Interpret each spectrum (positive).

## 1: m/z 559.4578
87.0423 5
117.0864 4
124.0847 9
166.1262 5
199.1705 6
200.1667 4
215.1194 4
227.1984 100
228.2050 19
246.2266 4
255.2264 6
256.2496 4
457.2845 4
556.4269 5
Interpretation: The ion is C32H63O7+. This scan alone may not settle the call. Observed at 553 s.

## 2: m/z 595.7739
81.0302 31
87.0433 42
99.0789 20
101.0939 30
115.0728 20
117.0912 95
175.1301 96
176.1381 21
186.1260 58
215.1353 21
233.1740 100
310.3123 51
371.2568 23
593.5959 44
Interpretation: Low-mass fragments fit 117.0912 C6H13O2+, 87.0433 C4H7O2+. No formula scored well. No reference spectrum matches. Observed at 556 s.

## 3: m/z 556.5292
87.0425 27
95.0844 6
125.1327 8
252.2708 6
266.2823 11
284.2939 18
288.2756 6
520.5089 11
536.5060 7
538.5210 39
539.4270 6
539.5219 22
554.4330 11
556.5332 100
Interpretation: Losses from the precursor: 2 H2O to 520.5089. Low-mass fragments fit 125.1327 C9H17+. No formula scored well. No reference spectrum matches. Observed at 561 s.

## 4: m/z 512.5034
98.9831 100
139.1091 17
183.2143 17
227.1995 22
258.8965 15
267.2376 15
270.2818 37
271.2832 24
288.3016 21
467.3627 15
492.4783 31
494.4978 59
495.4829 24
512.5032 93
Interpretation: Tentative composition C32H66NO3+. Observed at 561 s.

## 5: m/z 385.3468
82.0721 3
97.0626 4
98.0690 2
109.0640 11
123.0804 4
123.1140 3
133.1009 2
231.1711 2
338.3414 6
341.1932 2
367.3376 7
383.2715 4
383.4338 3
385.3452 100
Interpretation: Tentative composition C27H45O+. Observed at 564 s.

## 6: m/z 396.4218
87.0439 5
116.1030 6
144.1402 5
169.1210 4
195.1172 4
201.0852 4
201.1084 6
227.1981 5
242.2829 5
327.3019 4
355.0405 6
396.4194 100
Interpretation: Tentative composition C26H54NO+. This scan alone may not settle the call. Observed at 564 s.

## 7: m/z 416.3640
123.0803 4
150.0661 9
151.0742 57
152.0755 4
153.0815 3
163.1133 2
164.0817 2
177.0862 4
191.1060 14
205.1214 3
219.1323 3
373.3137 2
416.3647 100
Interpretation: Ranked ion formulas (unconfirmed): C26H46N3O+ 0.28. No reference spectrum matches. Observed at 566 s.

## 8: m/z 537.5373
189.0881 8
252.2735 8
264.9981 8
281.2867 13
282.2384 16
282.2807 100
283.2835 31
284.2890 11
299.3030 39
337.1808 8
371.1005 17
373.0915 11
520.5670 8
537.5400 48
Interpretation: Tentative composition C34H69N2O2+. This scan alone may not settle the call. Observed at 566 s.

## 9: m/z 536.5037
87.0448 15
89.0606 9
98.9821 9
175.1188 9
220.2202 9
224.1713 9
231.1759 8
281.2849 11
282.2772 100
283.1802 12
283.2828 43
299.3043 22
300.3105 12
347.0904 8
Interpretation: Tentative composition C34H66NO3+. (p = 0.79). Observed at 571 s.

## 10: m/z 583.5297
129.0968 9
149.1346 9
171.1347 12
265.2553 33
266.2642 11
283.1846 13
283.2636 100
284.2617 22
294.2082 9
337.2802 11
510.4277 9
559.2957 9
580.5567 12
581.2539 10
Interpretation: Ion C36H71O5+, likely [M+H]+ of C36H70O5; structure open. Observed at 572 s.

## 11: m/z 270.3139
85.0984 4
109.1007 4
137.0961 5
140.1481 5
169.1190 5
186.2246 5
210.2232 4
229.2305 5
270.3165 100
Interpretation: Tentative composition C18H40N+. This scan alone may not settle the call. Observed at 574 s.

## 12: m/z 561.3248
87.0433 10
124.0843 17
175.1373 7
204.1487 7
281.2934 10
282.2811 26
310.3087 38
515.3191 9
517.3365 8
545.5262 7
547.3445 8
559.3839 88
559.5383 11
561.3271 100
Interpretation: Losses from the precursor: CH2O2 to 515.3191. Low-mass fragments fit 87.0433 C4H7O2+. No formula scored well. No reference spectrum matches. Observed at 575 s.

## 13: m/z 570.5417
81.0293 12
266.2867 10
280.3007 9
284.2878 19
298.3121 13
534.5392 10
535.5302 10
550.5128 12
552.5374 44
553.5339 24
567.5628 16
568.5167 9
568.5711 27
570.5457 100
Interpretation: Tentative composition C35H72NO4+. This scan alone may not settle the call. Observed at 577 s.

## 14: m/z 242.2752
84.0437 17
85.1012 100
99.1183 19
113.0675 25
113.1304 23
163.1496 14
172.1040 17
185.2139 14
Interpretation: No formula scored well. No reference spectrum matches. Observed at 578 s.

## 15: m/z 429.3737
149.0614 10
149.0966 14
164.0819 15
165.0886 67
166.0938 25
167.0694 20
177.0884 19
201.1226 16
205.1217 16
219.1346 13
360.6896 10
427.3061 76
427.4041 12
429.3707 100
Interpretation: The ion is C29H49O2+. Some main peaks are unassigned, so the spectrum may be mixed. Observed at 581 s.

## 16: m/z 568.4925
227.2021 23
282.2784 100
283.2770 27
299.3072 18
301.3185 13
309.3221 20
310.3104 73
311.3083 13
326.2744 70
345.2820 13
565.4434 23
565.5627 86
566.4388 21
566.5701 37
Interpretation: Fragment formulas: 310.3104 C20H40NO+, 282.2784 C18H36NO+. Tentative composition C34H66NO5+. Some main peaks are unassigned, so the spectrum may be mixed. Observed at 583 s.

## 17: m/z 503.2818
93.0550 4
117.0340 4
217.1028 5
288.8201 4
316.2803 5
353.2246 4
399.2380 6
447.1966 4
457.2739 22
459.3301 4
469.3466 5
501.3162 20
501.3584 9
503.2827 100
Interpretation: Losses from the precursor: CH2O2 to 457.2739. Low-mass fragments fit 93.0550 C3H9O3+. No formula scored well. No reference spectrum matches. Observed at 585 s.

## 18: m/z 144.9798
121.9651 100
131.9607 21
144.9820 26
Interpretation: Likely inorganic or metal-containing ion. (p = 0.80). Observed at 591 s.

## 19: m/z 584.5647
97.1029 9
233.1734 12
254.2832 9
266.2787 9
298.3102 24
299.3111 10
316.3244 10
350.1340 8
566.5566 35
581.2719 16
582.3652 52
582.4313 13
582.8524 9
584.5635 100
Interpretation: Tentative composition C36H74NO4+. This scan alone may not settle the call. Observed at 593 s.

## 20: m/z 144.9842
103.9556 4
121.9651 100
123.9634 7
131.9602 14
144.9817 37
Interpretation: Likely inorganic or metal-containing ion. This scan alone may not settle the call. (p = 0.63). Observed at 596 s.

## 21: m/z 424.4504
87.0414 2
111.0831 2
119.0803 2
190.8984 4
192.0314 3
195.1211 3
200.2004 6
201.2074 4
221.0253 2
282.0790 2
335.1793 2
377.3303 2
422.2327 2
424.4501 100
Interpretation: Tentative composition C28H58NO+. Observed at 598 s.

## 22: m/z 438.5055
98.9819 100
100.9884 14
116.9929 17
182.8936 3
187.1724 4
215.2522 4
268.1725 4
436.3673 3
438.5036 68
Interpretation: Likely inorganic or metal-containing ion. (p = 0.80). Observed at 602 s.

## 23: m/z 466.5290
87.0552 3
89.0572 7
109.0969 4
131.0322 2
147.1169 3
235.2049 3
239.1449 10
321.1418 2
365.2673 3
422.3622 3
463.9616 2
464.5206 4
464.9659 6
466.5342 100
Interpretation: Low-mass fragments fit 147.1169 C11H15+, 87.0552 C3H7N2O+. No formula scored well. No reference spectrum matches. Observed at 602 s.

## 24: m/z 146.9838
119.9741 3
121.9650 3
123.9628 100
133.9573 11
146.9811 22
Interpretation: Likely inorganic or metal-containing ion. (p = 0.80). Observed at 606 s.

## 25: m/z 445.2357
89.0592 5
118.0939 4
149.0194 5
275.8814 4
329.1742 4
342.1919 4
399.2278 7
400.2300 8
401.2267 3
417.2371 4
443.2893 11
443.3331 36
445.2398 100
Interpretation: Losses from the precursor: CH2O2 to 399.2278. Low-mass fragments fit 89.0592 C4H9O2+. No formula scored well. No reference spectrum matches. Observed at 608 s.

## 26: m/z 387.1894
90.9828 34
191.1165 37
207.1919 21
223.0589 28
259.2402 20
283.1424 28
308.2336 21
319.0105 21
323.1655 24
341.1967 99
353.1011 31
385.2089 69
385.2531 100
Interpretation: Tentative composition C21H27N2O5+. This scan alone may not settle the call. Observed at 610 s.

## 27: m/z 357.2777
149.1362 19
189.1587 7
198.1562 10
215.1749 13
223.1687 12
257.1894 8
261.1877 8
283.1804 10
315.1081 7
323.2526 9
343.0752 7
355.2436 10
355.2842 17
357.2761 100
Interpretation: The ion is C24H37O2+. This scan alone may not settle the call. Observed at 616 s.

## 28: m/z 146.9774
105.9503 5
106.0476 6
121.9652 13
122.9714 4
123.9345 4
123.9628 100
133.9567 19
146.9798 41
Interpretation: Likely inorganic or metal-containing ion. (p = 0.80). Observed at 618 s.

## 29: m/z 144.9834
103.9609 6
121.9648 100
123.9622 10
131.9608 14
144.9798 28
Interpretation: Likely inorganic or metal-containing ion. (p = 0.80). Observed at 619 s.

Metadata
Organism: Homo sapiens
Acquired on: maXis
Study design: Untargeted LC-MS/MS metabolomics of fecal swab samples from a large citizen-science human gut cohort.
Material: feces
Clinical group: unhealthy (not otherwise specified)
Extract: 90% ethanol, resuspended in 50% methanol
Project: AmericanGut3K dataset
